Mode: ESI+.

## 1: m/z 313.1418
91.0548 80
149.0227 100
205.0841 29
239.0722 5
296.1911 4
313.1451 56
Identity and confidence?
Likely Benzyl butyl phthalate, CCCCOC(=O)c1ccccc1C(=O)OCc1ccccc1 or a close isomer (C19H20O4, [M+H]+). Class: Benzene and substituted derivatives. Confidence 0.81. RT 8.7 min.
Structure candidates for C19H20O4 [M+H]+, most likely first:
- Benzyl butyl phthalate, CCCCOC(=O)c1ccccc1C(=O)OCc1ccccc1 (45%)
- not listed (55%)
Assigned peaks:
- 91.0548: C7H7+
- 149.0227: C8H5O3+
- 313.1451: precursor

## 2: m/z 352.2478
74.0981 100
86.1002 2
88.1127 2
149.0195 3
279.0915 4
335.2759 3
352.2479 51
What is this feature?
The ion is C20H34NO4+. This scan alone may not settle the call. RT 8.7 min.

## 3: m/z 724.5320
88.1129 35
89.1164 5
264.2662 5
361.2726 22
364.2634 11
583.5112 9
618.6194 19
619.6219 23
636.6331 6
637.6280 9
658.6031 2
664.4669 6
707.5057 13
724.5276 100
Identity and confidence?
Best ion formula, uncertain: C41H75NO7P+. Confidence 0.52. RT 8.7 min.
Assigned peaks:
- 88.1129: C5H14N+
- 361.2726: C23H37O3+
- 583.5112: C39H67O3+
- 664.4669: C38H67NO6P+ (loss of C3H8O)
- 724.5276: precursor

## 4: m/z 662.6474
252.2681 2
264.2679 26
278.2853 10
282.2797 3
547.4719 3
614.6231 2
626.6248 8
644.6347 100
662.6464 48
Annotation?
Tentatively the lipid Cer 43:2;O2 (C43H83NO3, [M+H]+). Confidence 0.58. RT 8.7 min.
Assigned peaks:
- 264.2679: C18H34N+
- 278.2853: C19H36N+
- 626.6248: C43H80NO+ (loss of 2 H2O)
- 644.6347: C43H82NO2+ (loss of H2O)
- 662.6464: precursor

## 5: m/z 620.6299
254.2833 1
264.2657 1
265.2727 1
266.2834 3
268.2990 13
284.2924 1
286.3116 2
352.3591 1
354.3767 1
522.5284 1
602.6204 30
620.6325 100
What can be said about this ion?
Best ion formula, uncertain: C41H82NO2+. This scan alone may not settle the call. Confidence 0.74. RT 8.7 min.
Structure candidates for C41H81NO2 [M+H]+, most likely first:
- CCCCCCCCCCCCCC=CC(O)C(C)NC(=O)CCCCCCCCCCCCCCCCCCCCCC (in silico) (13%)
- not listed (87%)
Assigned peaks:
- 266.2834: C18H36N+
- 268.2990: C18H38N+
- 286.3116: C18H40NO+
- 602.6204: C41H80NO+ (loss of H2O)
- 620.6325: precursor

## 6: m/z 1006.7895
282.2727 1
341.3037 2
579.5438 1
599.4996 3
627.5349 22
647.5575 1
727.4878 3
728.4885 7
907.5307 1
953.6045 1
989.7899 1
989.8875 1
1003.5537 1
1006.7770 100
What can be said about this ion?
Best ion formula, uncertain: C59H109NO9P+. Confidence 0.64. RT 8.8 min.
Structure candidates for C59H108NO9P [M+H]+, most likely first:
- CCC=CCC=CCC=CCC=CCCCCCCC(=O)OC(COC(=O)CCCCCCCCCCCCCCCCC)COP(=O)(O)OCCNC(=O)CCCCCCCCCCCCCCC (7%)
- CCC=CCC=CCC=CCC=CCCCCCCC(=O)OCC(COP(=O)(O)OCCNC(=O)CCCCCCCCCCCCCCC)OC(=O)CCCCCCCCCCCCCCCCC (6%)
- not listed (87%)
Assigned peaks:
- 341.3037: C21H41O3+
- 599.4996: C39H67O4+
- 627.5349: C41H71O4+
- 647.5575: C41H75O5+
- 727.4878: C40H72O9P+
- 728.4885: C39H71NO9P+
- 1006.7770: precursor

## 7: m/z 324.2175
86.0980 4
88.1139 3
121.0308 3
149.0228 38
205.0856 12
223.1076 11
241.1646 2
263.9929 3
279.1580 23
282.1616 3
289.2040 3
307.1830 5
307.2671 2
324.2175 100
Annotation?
Best ion formula, uncertain: C18H30NO4+. This scan alone may not settle the call. Confidence 0.89. RT 8.8 min.
Assigned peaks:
- 149.0228: C8H5O3+
- 279.1580: C16H23O4+ (loss of C2H7N)
- 324.2175: precursor

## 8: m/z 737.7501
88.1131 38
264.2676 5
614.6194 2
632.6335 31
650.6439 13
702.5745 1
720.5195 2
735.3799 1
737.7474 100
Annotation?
Small ions: 88.1131 C5H14N+. Tentative formulas, best first: C47H97N2O3+ 0.43. RT 8.9 min.

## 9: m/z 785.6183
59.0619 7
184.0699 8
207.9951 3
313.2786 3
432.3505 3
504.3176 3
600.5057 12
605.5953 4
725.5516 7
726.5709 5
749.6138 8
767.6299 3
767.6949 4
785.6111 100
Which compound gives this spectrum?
Best ion formula, uncertain: C44H86N2O7P+. RT 8.9 min.

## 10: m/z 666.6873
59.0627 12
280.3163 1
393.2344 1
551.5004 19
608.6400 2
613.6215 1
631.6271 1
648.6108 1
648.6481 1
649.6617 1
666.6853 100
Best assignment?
Likely inorganic or metal-containing ion. This scan alone may not settle the call. Confidence 0.78. RT 8.9 min.

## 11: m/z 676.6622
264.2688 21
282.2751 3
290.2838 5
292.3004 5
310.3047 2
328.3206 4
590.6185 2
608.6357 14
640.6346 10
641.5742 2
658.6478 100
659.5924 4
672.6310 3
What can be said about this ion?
Tentatively the lipid Cer 44:2;O2 (C44H85NO3, [M+H]+). Confidence 0.56. RT 8.9 min.
Assigned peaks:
- 264.2688: C18H34N+
- 290.2838: C20H36N+
- 292.3004: C20H38N+
- 328.3206: C20H42NO2+
- 608.6357: C40H82NO2+ (loss of C4H4O)
- 640.6346: C44H82NO+ (loss of 2 H2O)
- 658.6478: C44H84NO2+ (loss of H2O)

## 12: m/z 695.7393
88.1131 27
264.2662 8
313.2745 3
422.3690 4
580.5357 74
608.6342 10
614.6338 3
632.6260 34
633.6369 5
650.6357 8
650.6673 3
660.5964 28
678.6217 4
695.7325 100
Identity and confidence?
Likely inorganic or metal-containing ion. Confidence 0.80. RT 8.9 min.

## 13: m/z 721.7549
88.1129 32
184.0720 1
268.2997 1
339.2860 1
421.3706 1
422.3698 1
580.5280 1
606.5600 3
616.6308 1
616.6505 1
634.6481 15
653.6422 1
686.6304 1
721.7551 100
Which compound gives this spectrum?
Small ions: 88.1129 C5H14N+. Tentative formulas, best first: C47H97N2O2+ 0.37. RT 8.9 min.

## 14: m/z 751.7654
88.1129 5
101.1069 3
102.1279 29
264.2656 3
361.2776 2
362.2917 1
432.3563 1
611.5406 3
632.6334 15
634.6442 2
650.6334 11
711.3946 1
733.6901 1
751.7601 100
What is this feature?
Small ions: 102.1279 C6H16N+, 101.1069 C5H13N2+, 88.1129 C5H14N+. Tentative formulas, best first: C48H99N2O3+ 0.18. RT 8.9 min.

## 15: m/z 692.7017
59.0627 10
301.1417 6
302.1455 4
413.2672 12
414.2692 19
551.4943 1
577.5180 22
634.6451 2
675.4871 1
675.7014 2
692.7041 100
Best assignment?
Best ion formula, uncertain: C44H90N3O2+. Another ion of the same compound would help confirm this. RT 8.9 min.

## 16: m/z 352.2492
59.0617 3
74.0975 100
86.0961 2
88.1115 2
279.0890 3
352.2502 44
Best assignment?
Best ion formula, uncertain: C20H34NO4+. This scan alone may not settle the call. RT 9.0 min.

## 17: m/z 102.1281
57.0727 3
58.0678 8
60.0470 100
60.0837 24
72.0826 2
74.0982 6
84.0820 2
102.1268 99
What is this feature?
Best ion formula, uncertain: C6H16N+. Some main peaks are unassigned, so the spectrum may be mixed. RT 9.1 min.

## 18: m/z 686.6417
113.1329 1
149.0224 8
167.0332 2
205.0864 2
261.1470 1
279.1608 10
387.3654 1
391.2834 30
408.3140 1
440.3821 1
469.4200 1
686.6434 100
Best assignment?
The ion is C43H85NNaO3+. Another ion of the same compound would help confirm this. RT 9.1 min.

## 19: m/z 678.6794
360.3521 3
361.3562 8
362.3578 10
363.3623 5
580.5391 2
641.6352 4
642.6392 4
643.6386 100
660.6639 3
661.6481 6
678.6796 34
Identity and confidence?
Best ion formula, uncertain: C44H88NO3+. Confidence 0.65. RT 9.2 min.
Assigned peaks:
- 643.6386: C44H83O2+ (loss of H2O + NH3)
- 661.6481: C44H85O3+ (loss of NH3)
- 678.6796: precursor

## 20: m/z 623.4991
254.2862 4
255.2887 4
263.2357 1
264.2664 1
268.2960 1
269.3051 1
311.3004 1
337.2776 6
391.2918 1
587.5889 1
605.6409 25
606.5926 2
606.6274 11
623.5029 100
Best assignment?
Likely inorganic or metal-containing ion. Confidence 0.80. RT 9.2 min.

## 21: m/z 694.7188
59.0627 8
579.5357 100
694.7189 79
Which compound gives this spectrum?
Likely inorganic or metal-containing ion. Confidence 0.80. RT 9.3 min.

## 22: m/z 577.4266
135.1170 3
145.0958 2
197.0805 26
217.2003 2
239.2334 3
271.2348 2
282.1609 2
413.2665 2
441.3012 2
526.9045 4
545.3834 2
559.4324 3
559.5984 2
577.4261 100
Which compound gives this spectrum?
Small ions: 135.1170 C10H15+. RT 9.5 min.

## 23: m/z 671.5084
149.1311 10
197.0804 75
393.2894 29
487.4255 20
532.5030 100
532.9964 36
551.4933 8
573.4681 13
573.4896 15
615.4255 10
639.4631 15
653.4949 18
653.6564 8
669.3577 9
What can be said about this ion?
Precursor loses H2O to 653.4949. RT 9.5 min.

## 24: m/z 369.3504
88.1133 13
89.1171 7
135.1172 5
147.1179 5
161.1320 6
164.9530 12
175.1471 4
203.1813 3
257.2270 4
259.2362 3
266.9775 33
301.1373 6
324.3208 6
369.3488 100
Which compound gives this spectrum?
Best ion formula, uncertain: C27H45+. This scan alone may not settle the call. RT 9.7 min.

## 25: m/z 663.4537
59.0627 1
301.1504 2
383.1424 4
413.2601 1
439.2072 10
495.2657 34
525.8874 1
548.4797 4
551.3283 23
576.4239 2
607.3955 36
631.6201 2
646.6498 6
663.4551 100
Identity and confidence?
Best ion formula, uncertain: C42H64O4P+. This scan alone may not settle the call. Confidence 0.89. RT 9.8 min.
Assigned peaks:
- 383.1424: C22H24O4P+
- 495.2657: C30H40O4P+
- 551.3283: C34H48O4P+
- 663.4551: precursor

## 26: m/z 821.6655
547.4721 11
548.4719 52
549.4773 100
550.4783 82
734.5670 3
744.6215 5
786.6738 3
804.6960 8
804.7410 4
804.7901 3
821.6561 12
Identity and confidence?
Best ion formula, uncertain: C51H90NaO6+. Another ion of the same compound would help confirm this. RT 9.8 min.

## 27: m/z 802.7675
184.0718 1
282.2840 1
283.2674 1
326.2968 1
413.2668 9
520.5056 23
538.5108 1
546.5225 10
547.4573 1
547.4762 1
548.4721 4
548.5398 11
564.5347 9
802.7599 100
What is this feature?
Best ion formula, uncertain: C52H100NO4+. Confidence 0.64. RT 9.8 min.
Assigned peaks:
- 520.5056: C34H66NO2+
- 546.5225: C36H68NO2+
- 548.5398: C36H70NO2+
- 564.5347: C36H70NO3+
- 802.7599: precursor

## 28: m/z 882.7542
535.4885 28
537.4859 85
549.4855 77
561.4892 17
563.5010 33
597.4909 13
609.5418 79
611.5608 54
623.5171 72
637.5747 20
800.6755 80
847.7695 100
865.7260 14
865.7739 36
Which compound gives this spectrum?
Best ion formula, uncertain: C56H100NO6+. Confidence 0.87. RT 10.1 min.
Assigned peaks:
- 535.4885: C38H63O+
- 537.4859: C34H65O4+
- 549.4855: C35H65O4+
- 561.4892: C36H65O4+
- 563.5010: C36H67O4+
- 597.4909: C39H65O4+
- 609.5418: C38H73O5+
- 611.5608: C38H75O5+
- 637.5747: C40H77O5+
- 800.6755: C50H90NO6+ (loss of C6H10)
- 865.7260: C56H97O6+ (loss of NH3)

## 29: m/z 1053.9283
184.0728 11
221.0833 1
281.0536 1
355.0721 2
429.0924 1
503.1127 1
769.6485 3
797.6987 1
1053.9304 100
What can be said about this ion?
Likely siloxane background ion. Confidence 0.95. RT 10.1 min.

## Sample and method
Organism: Mus musculus
Method: QTOF positive mode
Treatment: adipocyte conditioned medium, BSA
Material: macrophages
Genotype: RAGE knockout
Project: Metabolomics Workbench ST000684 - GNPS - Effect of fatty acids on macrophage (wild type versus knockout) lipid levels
